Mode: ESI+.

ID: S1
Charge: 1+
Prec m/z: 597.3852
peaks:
'84.0449' '0.07' <C4H6NO+>
'86.0970' '0.19' <C5H12N+>
'97.0654' '0.06' <C6H9O+>
'170.1176' '1.00' <C9H16NO2+>
'173.1287' '0.03'
'182.1540' '0.30' <C11H20NO+>
'200.1645' '0.18' <C11H22NO2+>
'210.1125' '0.17' <C11H16NO3+>
'210.1482' '0.08' <C12H20NO2+>
'219.1333' '0.04'
'228.1593' '0.05' <C12H22NO3+>
'253.1547' '0.17' <C13H21N2O3+>
'254.1383' '0.07' <C13H20NO4+>
'271.1651' '0.60' <C13H23N2O4+>
'299.2326' '0.04' <C16H31N2O3+>
'311.1962' '0.04'
'329.2069' '0.03'
'400.2811' '0.04' <C20H38N3O5+ (loss of C10H15NO3)>
'579.3776' '0.03'
'597.3895' '0.18' <C30H53N4O8+ precursor>
-> Ion formula probably C30H53N4O8+. Confidence 0.65. Observed at 463 s.

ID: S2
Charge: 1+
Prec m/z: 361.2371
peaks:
'79.0549' '0.69' <C6H7+>
'81.0705' '0.92' <C6H9+>
'91.0548' '0.90' <C7H7+>
'93.0704' '1.00' <C7H9+>
'95.0497' '0.49' <C6H7O+>
'95.0861' '0.79' <C7H11+>
'105.0703' '0.88' <C8H9+>
'107.0859' '0.77' <C8H11+>
'109.0652' '0.64' <C7H9O+>
'109.1015' '0.52' <C8H13+>
'117.0701' '0.63' <C9H9+>
'119.0858' '0.93' <C9H11+>
'121.0651' '0.47' <C8H9O+>
'121.1015' '0.57'
'129.0700' '0.69' <C10H9+>
'131.0857' '0.88'
'133.1013' '0.75'
'135.0807' '0.47'
'143.0856' '0.60' <C11H11+>
'145.1014' '0.80'
'147.0807' '0.52' <C10H11O+>
'147.1171' '0.59' <C11H15+>
'157.1013' '0.70' <C12H13+>
'159.1169' '0.55' <C12H15+>
'169.1012' '0.55' <C13H13+ (loss of C9H20O4)>
'171.1169' '0.67' <C13H15+ (loss of C9H18O4)>
'183.1170' '0.49' <C14H15+ (loss of C8H18O4)>
'325.2147' '0.55'
-> Ion C22H33O4+, likely [M+H]+ of C22H32O4; structure open. Confidence 0.75. Observed at 508 s.

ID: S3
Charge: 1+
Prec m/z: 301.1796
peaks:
'79.0549' '0.24' <C6H7+>
'81.0705' '0.34' <C6H9+>
'91.0547' '0.31' <C7H7+>
'93.0704' '0.38' <C7H9+>
'95.0497' '0.23' <C6H7O+>
'95.0860' '0.39' <C7H11+>
'105.0702' '0.36' <C8H9+ (loss of C11H16O3)>
'107.0859' '0.31' <C8H11+ (loss of C11H14O3)>
'109.0651' '0.29' <C7H9O+ (loss of C12H16O2)>
'109.1015' '0.32' <C8H13+ (loss of C11H12O3)>
'117.0701' '0.23' <C9H9+ (loss of C10H16O3)>
'119.0858' '0.35' <C9H11+ (loss of C10H14O3)>
'121.1015' '0.32'
'129.0701' '0.20' <C10H9+ (loss of C9H16O3)>
'131.0856' '0.35'
'133.1013' '0.28'
'143.0856' '0.21' <C11H11+ (loss of C8H14O3)>
'145.1013' '0.42'
'149.0961' '0.20' <C10H13O+ (loss of C9H12O2)>
'157.1012' '0.31' <C12H13+ (loss of C7H12O3)>
'159.1172' '0.26' <C12H15+ (loss of C7H10O3)>
'171.1170' '0.24' <C13H15+ (loss of C6H10O3)>
'173.0964' '0.24' <C12H13O+ (loss of C7H12O2)>
'199.1116' '0.24' <C14H15O+ (loss of C5H10O2)>
'240.2320' '0.47'
'283.1335' '0.27'
'283.1698' '0.50' <C19H23O2+ (loss of H2O)>
'301.1801' '1.00' <C19H25O3+ precursor>
-> Ion formula C19H25O3+; adduct and structure open. This scan alone may not settle the call. Confidence 0.97. Observed at 538 s.

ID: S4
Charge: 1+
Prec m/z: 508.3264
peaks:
'79.0548' '0.04'
'81.0706' '0.05' <C6H9+>
'83.0498' '0.12' <C5H7O+>
'86.0971' '0.05' <C5H12N+>
'91.0548' '0.05' <C7H7+>
'93.0704' '0.04' <C7H9+>
'95.0496' '0.04'
'95.0861' '0.05' <C7H11+>
'101.0602' '0.05' <C5H9O2+>
'104.1074' '1.00' <C5H14NO+>
'105.0704' '0.04' <C8H9+>
'107.0857' '0.04'
'109.0653' '0.03'
'119.0857' '0.04' <C9H11+>
'121.1014' '0.04'
'131.0858' '0.04'
'132.1021' '0.21' <C6H14NO2+>
'133.1012' '0.04'
'145.1010' '0.04'
'178.1075' '0.05' <C7H16NO4+>
'508.3286' '0.59' <C28H46NO7+ precursor>
-> Tentatively CCC=CCC=CCC=CCC=CCC=CCC(=O)OCC(O)COC(OCC[N+](C)(C)C)C(=O)[O-] or a related isomer (C28H45NO7, [M+H]+). Confidence 0.63. Observed at 567 s.
Ranked candidates for C28H45NO7 [M+H]+: CCC=CCC=CCC=CCC=CCC=CCC(=O)OCC(O)COC(OCC[N+](C)(C)C)C(=O)[O-], p=0.63 | something else, p=0.37

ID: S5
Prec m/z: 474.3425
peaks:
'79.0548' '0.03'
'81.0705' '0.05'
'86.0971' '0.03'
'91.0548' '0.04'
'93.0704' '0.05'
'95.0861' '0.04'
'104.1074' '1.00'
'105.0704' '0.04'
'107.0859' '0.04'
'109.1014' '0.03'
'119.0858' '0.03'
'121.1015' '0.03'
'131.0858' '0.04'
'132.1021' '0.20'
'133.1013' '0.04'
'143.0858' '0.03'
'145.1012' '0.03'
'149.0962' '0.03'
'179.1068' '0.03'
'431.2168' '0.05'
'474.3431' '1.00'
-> Ranked ion formulas (unconfirmed): C25H48NO7+ (score 0.81, explains 92%). Under C25H48NO7+: fragments: 132.1021 C6H14NO2+, 105.0704 C8H9+, 104.1074 C5H14NO+, 95.0861 C7H11+, 93.0704 C7H9+, 91.0548 C7H7+, 81.0705 C6H9+. Observed at 592 s.

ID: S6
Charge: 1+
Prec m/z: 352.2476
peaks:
'79.0549' '0.32' <C6H7+>
'81.0706' '0.53' <C6H9+>
'83.0498' '0.69' <C5H7O+>
'83.0861' '0.46' <C6H11+>
'85.0653' '0.28' <C5H9O+>
'85.1018' '0.29' <C6H13+>
'89.0603' '0.99'
'91.0548' '0.39' <C7H7+>
'93.0704' '0.54' <C7H9+>
'95.0497' '0.43' <C6H7O+>
'95.0860' '0.75' <C7H11+>
'105.0703' '0.28' <C8H9+>
'107.0859' '0.45' <C8H11+>
'109.0653' '0.31' <C7H9O+>
'109.1016' '0.69' <C8H13+>
'113.0598' '0.26' <C6H9O2+>
'119.0857' '0.41' <C9H11+>
'131.0857' '0.28'
'133.0862' '0.62'
'133.1013' '0.27'
'143.0855' '0.31' <C11H11+>
'145.1010' '0.30'
'147.1169' '0.24' <C11H15+>
'157.1012' '0.27' <C12H13+ (loss of C8H21NO4)>
'180.1146' '0.30' <C11H16O2+•>
'195.1228' '1.00'
'235.1323' '0.26' <C14H19O3+ (loss of C6H15NO)>
'335.2790' '0.33'
-> Ion C20H34NO4+, likely [M+NH4]+ of C20H30O4; structure open. Confidence 0.96. Observed at 612 s.

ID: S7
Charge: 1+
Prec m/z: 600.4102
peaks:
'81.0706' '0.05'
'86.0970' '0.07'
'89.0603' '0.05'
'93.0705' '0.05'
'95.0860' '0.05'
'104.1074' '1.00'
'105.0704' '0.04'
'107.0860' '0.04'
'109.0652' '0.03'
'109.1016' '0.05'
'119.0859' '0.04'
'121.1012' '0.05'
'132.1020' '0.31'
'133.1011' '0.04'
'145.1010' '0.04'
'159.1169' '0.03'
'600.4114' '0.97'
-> Ranked ion formulas (unconfirmed): C32H58NO9+ (score 0.76, explains 91%). Under C32H58NO9+: fragment formulas: 109.1016 C8H13+, 107.0860 C8H11+, 95.0860 C7H11+, 93.0705 C7H9+, 81.0706 C6H9+. Observed at 641 s.

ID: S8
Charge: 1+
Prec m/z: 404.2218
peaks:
'79.0549' '0.04' <C6H7+>
'81.0704' '0.05' <C6H9+>
'85.0653' '0.03'
'91.0547' '0.04' <C7H7+>
'93.0704' '0.05' <C7H9+>
'95.0860' '0.06' <C7H11+>
'105.0703' '0.06' <C8H9+>
'107.0859' '0.05' <C8H11+>
'109.0650' '0.03'
'109.1014' '0.06' <C8H13+>
'119.0859' '0.04' <C9H11+>
'121.1015' '0.05'
'129.0183' '0.15'
'130.0217' '0.05'
'133.1011' '0.04'
'137.0962' '0.03'
'147.1169' '0.03'
'149.0967' '0.03' <C10H13O+>
'157.0130' '0.05'
'185.0817' '0.04'
'186.0844' '0.03'
'233.1158' '0.03'
'264.1375' '0.04'
'289.1801' '0.05' <C18H25O3+ (loss of C8H5N)>
'328.1692' '0.06' <C23H22NO+ (loss of C3H8O2)>
'344.2008' '0.83' <C24H26NO+ (loss of C2H4O2)>
'345.2427' '0.04'
'404.2220' '1.00' <C26H30NO3+ precursor>
-> Ion formula probably C26H30NO3+. Confidence 0.84. Observed at 645 s.

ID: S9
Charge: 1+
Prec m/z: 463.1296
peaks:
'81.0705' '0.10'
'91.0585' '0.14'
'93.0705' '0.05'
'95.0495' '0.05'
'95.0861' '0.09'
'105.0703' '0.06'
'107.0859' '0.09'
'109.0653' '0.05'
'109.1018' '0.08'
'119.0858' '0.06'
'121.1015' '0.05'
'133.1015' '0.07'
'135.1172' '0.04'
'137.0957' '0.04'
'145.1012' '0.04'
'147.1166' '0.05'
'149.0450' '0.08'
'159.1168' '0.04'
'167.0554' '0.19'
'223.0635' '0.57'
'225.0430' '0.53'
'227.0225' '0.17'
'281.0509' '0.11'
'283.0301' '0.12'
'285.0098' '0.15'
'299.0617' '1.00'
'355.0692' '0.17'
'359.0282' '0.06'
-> Low-mass fragments fit 149.0450 C5H9O5+, 147.1166 C11H15+, 119.0858 C9H11+, 109.1018 C8H13+, 107.0859 C8H11+, 105.0703 C8H9+, 95.0861 C7H11+, 81.0705 C6H9+. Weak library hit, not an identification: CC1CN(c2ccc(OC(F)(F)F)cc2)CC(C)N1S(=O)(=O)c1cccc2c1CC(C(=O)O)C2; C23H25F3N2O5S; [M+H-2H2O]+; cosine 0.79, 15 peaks. Observed at 660 s.

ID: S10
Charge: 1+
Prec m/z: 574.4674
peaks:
'86.0969' '0.04'
'104.1074' '1.00' <C5H14NO+>
'132.1021' '0.18' <C6H14NO2+>
'574.4679' '0.90' <C32H64NO7+ precursor>
-> Tentatively CCCCCCCCCCCCCCCCCCCCCC(=O)OCC(O)COC(OCC[N+](C)(C)C)C(=O)[O-] or a related isomer (C32H63NO7, [M+H]+). Likely class: Organonitrogen compounds. Confidence 0.53. Observed at 723 s.
Ranked candidates for C32H63NO7 [M+H]+: CCCCCCCCCCCCCCCCCCCCCC(=O)OCC(O)COC(OCC[N+](C)(C)C)C(=O)[O-], p=0.53 | something else, p=0.47

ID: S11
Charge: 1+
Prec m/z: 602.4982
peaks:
'86.0971' '0.05' <C5H12N+>
'104.1074' '1.00' <C5H14NO+>
'132.1020' '0.19' <C6H14NO2+>
'602.5004' '0.78' <C34H68NO7+ precursor>
-> Ion formula probably C34H68NO7+. Confidence 0.67. Observed at 737 s.

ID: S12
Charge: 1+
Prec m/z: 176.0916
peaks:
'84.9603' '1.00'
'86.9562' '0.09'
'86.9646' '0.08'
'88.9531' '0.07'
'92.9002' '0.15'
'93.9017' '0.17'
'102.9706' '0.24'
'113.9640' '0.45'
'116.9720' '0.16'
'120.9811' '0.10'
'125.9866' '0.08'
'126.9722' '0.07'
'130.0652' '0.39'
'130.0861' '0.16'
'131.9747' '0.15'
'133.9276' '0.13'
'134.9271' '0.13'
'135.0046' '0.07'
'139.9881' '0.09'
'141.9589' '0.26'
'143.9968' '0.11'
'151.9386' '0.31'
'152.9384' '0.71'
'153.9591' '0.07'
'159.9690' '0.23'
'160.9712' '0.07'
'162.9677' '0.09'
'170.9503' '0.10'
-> Ion C7H14NO4+, likely [M+H]+ of C7H13NO4; structure open. Some main peaks are unassigned, so the spectrum may be mixed. Observed at 784 s.

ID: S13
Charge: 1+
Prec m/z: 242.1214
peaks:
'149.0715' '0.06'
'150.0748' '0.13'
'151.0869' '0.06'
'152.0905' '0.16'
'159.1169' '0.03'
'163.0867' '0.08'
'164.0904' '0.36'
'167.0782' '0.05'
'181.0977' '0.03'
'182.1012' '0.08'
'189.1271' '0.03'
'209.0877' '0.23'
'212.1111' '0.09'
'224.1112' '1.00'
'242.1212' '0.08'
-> Ion formula probably C11H17N2O4+. What was isolated is the M+1 isotope of that ion. Observed at 857 s.

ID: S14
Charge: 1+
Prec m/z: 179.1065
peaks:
'79.0549' '0.11' <C6H7+ (loss of C5H8O2)>
'81.0342' '0.13' <C5H5O+ (loss of C6H10O)>
'81.0705' '0.16' <C6H9+ (loss of C5H6O2)>
'91.0547' '0.31' <C7H7+ (loss of C4H8O2)>
'93.0704' '0.21' <C7H9+ (loss of C4H6O2)>
'95.0498' '0.25' <C6H7O+ (loss of C5H8O)>
'95.0862' '0.19' <C7H11+ (loss of C4H4O2)>
'105.0702' '0.53' <C8H9+ (loss of C3H6O2)>
'107.0860' '0.14' <C8H11+ (loss of C3H4O2)>
'109.0653' '0.15' <C7H9O+ (loss of C4H6O)>
'109.1018' '0.12' <C8H13+ (loss of C3H2O2)>
'119.0492' '0.18' <C8H7O+ (loss of C3H8O)>
'119.0857' '0.49' <C9H11+ (loss of C2H4O2)>
'121.0653' '0.14' <C8H9O+ (loss of C3H6O)>
'121.1016' '0.18'
'128.9512' '0.13'
'133.0646' '0.35' <C9H9O+ (loss of C2H6O)>
'133.1013' '0.59'
'137.0602' '0.25' <C8H9O2+ (loss of C3H6)>
'137.0963' '0.29' <C9H13O+ (loss of C2H2O)>
'137.1077' '0.31'
'151.0757' '0.17' <C9H11O2+ (loss of C2H4)>
'151.1119' '0.15' <C10H15O+ (loss of CO)>
'161.0597' '0.16'
'161.0961' '0.35' <C11H13O+ (loss of H2O)>
'161.1079' '0.24'
'161.1326' '0.13'
'179.1058' '1.00' <C11H15O2+ precursor>
-> Ion C11H15O2+, likely [M+H]+ of C11H14O2; structure open. Confidence 0.75. Observed at 872 s.
Ranked candidates: Loliolide, CC1(C)CC(O)CC2(C)OC(=O)C=C12 as [M+H-H2O]+, p=0.19 | 4a,7-dimethyl-6,8a-dihydro-5H-chromen-2-one, CC1=CC2OC(=O)C=CC2(C)CC1 as [M+H]+, p=0.04 | something else, p=0.77

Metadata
Source given for the study: environmental samples
MS platform: Q Exactive
Method: IODA acquisition, positive mode
Material: seawater dissolved organic matter
Project: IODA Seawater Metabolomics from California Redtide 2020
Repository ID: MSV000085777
